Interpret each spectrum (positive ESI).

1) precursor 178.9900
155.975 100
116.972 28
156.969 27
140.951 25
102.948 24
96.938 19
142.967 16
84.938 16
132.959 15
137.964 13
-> Reads as inorganic or metal-containing ion. Confidence 0.80. It comes off at 711 s.

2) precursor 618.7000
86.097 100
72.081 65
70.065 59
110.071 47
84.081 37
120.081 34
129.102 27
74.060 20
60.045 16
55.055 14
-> Low-mass fragments fit 129.102 C6H13N2O+, 120.081 C8H10N+, 110.071 C5H8N3+, 86.097 C5H12N+, 84.081 C5H10N+, 74.060 C3H8NO+, 72.081 C4H10N+, 70.065 C4H8N+, 60.045 C2H6NO+, 55.055 C4H7+. Formula: undetermined. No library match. It comes off at 267 s.

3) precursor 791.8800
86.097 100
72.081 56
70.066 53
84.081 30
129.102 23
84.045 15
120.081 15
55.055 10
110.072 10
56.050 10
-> Low-mass fragments fit 129.102 C6H13N2O+, 120.081 C8H10N+, 110.072 C5H8N3+, 86.097 C5H12N+, 84.081 C5H10N+, 84.045 C4H6NO+, 72.081 C4H10N+, 70.066 C4H8N+, 56.050 C3H6N+, 55.055 C4H7+. Formula: undetermined. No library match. It comes off at 322 s.

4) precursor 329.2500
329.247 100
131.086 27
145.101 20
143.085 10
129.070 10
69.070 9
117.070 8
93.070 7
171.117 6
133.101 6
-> Tentative composition C22H33O2+. Confidence 0.79. It comes off at 292 s.
Peak formulas, by exact mass: 329.247 C22H33O2+ precursor; 171.117 C13H15+ loss of C9H18O2; 145.101 C11H13+ loss of C11H20O2; 143.085 C11H11+ loss of C11H22O2; 133.101 C10H13+ loss of C12H20O2; 131.086 C10H11+ loss of C12H22O2; 129.070 C10H9+; 117.070 C9H9+; 93.070 C7H9+; 69.070 C5H9+

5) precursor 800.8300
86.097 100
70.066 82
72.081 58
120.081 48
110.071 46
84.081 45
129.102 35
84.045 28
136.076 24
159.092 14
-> Low-mass fragments fit 159.092 C10H11N2+, 136.076 C8H10NO+, 129.102 C6H13N2O+, 120.081 C8H10N+, 110.071 C5H8N3+, 86.097 C5H12N+, 84.081 C5H10N+, 84.045 C4H6NO+, 72.081 C4H10N+, 70.066 C4H8N+. Formula: undetermined. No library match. It comes off at 277 s.

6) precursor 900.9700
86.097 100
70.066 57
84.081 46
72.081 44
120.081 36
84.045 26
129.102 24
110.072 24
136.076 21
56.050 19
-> Low-mass fragments fit 136.076 C8H10NO+, 129.102 C6H13N2O+, 120.081 C8H10N+, 110.072 C5H8N3+, 86.097 C5H12N+, 84.081 C5H10N+, 84.045 C4H6NO+, 72.081 C4H10N+, 70.066 C4H8N+, 56.050 C3H6N+. Formula: undetermined. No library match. It comes off at 313 s.

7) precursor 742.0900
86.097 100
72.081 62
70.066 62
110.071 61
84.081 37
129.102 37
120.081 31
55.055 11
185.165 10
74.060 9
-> Low-mass fragments fit 129.102 C6H13N2O+, 120.081 C8H10N+, 110.071 C5H8N3+, 86.097 C5H12N+, 84.081 C5H10N+, 74.060 C3H8NO+, 72.081 C4H10N+, 70.066 C4H8N+, 55.055 C4H7+. Formula: undetermined. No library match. It comes off at 269 s.

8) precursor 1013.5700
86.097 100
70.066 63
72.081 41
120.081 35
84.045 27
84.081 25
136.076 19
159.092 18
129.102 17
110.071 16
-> Low-mass fragments fit 159.092 C10H11N2+, 136.076 C8H10NO+, 120.081 C8H10N+, 110.071 C5H8N3+, 86.097 C5H12N+, 84.081 C5H10N+, 84.045 C4H6NO+, 72.081 C4H10N+, 70.066 C4H8N+. Formula: undetermined. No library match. It comes off at 292 s.

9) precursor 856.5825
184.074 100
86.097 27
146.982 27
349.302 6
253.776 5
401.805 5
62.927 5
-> Tentative composition C48H84NNaO8P+. Likely class: Glycerophospholipids. Confidence 0.52. It comes off at 493 s.
Peak formulas, by exact mass: 146.982 C2H5NaO4P+; 86.097 C5H12N+

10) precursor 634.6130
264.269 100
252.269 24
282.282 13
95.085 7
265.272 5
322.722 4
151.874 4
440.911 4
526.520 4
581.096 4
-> Lipid Cer 41:2;O2 (C41H79NO3, [M+H]+); chains and positions are not fixed. This scan alone may not settle the call. Confidence 0.91. It comes off at 544 s.
Peak formulas, by exact mass: 526.520 C33H68NO3+ loss of C8H12; 264.269 C18H34N+; 252.269 C17H34N+; 95.085 C7H11+

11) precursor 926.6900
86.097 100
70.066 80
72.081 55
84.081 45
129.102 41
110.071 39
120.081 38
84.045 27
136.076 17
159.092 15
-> Low-mass fragments fit 159.092 C10H11N2+, 136.076 C8H10NO+, 129.102 C6H13N2O+, 120.081 C8H10N+, 110.071 C5H8N3+, 86.097 C5H12N+, 84.081 C5H10N+, 84.045 C4H6NO+, 72.081 C4H10N+, 70.066 C4H8N+. Formula: undetermined. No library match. It comes off at 302 s.

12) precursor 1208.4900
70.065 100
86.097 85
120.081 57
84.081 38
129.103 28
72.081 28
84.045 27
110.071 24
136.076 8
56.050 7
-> Low-mass fragments fit 136.076 C8H10NO+, 129.103 C6H13N2O+, 120.081 C8H10N+, 110.071 C5H8N3+, 86.097 C5H12N+, 84.081 C5H10N+, 84.045 C4H6NO+, 72.081 C4H10N+, 70.065 C4H8N+, 56.050 C3H6N+. Formula: undetermined. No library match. It comes off at 287 s.

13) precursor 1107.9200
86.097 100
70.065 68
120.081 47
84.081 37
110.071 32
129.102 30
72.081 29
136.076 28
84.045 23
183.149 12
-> Low-mass fragments fit 136.076 C8H10NO+, 129.102 C6H13N2O+, 120.081 C8H10N+, 110.071 C5H8N3+, 86.097 C5H12N+, 84.081 C5H10N+, 84.045 C4H6NO+, 72.081 C4H10N+, 70.065 C4H8N+. Formula: undetermined. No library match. It comes off at 308 s.

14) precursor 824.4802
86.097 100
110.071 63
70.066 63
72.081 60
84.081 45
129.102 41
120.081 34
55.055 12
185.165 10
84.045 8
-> Low-mass fragments fit 129.102 C6H13N2O+, 120.081 C8H10N+, 110.071 C5H8N3+, 86.097 C5H12N+, 84.081 C5H10N+, 84.045 C4H6NO+, 72.081 C4H10N+, 70.066 C4H8N+. Formula: undetermined. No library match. It comes off at 270 s.

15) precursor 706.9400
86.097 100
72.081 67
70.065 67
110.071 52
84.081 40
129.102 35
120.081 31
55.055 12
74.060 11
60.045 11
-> Low-mass fragments fit 129.102 C6H13N2O+, 120.081 C8H10N+, 110.071 C5H8N3+, 86.097 C5H12N+, 84.081 C5H10N+, 74.060 C3H8NO+, 72.081 C4H10N+, 70.065 C4H8N+, 60.045 C2H6NO+, 55.055 C4H7+. Formula: undetermined. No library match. It comes off at 268 s.

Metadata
Sample origin: Mus musculus
MS platform: Q Exactive
Preparation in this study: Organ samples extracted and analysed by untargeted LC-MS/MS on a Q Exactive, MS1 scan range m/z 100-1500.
Sample metadata: material: lung; sex: female
Title: ABX 3D Mouse Plates 22-28
